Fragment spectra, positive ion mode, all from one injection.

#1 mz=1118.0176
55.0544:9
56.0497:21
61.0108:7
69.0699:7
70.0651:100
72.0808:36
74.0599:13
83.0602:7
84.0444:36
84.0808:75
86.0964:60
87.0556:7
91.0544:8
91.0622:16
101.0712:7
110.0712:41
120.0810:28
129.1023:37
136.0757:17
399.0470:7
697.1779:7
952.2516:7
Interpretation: Small ions: 136.0757 C8H10NO+, 129.1023 C6H13N2O+, 120.0810 C8H10N+, 110.0712 C5H8N3+, 101.0712 C4H9N2O+, 91.0544 C7H7+, 87.0556 C3H7N2O+, 86.0964 C5H12N+, 84.0808 C5H10N+, 84.0444 C4H6NO+, 83.0602 C4H7N2+, 74.0599 C3H8NO+, 72.0808 C4H10N+, 70.0651 C4H8N+, 69.0699 C5H9+, 56.0497 C3H6N+, 55.0544 C4H7+. No confident formula. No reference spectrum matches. Elutes at 5.2 min.

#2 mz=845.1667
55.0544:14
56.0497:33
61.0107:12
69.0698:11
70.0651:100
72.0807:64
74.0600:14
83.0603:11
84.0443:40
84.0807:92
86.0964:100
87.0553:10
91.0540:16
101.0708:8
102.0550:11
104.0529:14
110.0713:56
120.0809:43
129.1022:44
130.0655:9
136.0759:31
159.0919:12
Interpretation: Small ions: 159.0919 C10H11N2+, 136.0759 C8H10NO+, 130.0655 C9H8N+, 129.1022 C6H13N2O+, 120.0809 C8H10N+, 110.0713 C5H8N3+, 102.0550 C4H8NO2+, 101.0708 C4H9N2O+, 91.0540 C7H7+, 87.0553 C3H7N2O+, 86.0964 C5H12N+, 84.0807 C5H10N+, 84.0443 C4H6NO+, 83.0603 C4H7N2+, 74.0600 C3H8NO+, 72.0807 C4H10N+, 70.0651 C4H8N+, 69.0698 C5H9+, 56.0497 C3H6N+, 55.0544 C4H7+. No confident formula. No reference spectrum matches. Elutes at 5.2 min.

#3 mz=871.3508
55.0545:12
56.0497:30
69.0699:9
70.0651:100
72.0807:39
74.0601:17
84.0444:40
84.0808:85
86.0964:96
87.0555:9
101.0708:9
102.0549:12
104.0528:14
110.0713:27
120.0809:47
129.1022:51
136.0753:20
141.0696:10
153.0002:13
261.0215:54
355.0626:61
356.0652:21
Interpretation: Tentative composition C47H52N4NaO11+. This ion alone may not settle the call. Estimated probability 0.68. Elutes at 5.2 min.
Assigned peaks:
  261.0215 C7H10NaO9+
  141.0696 C11H9+
  136.0753 C8H10NO+
  129.1022 C6H13N2O+
  120.0809 C8H10N+
  110.0713 C5H8N3+
  102.0549 C4H8NO2+
  101.0708 C4H9N2O+
  87.0555 C3H7N2O+
  86.0964 C5H12N+
  84.0808 C5H10N+
  84.0444 C4H6NO+
  74.0601 C3H8NO+
  72.0807 C4H10N+
  70.0651 C4H8N+
  69.0699 C5H9+
  56.0497 C3H6N+
  55.0545 C4H7+

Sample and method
Organism or sample type: Mus musculus
Instrument: Q Exactive
Preparation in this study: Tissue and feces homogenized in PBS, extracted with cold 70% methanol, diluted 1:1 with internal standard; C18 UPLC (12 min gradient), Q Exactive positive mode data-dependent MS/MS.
Material: ileum
Extract: 70% methanol
Data set: BAAT knockout mouse metabolome
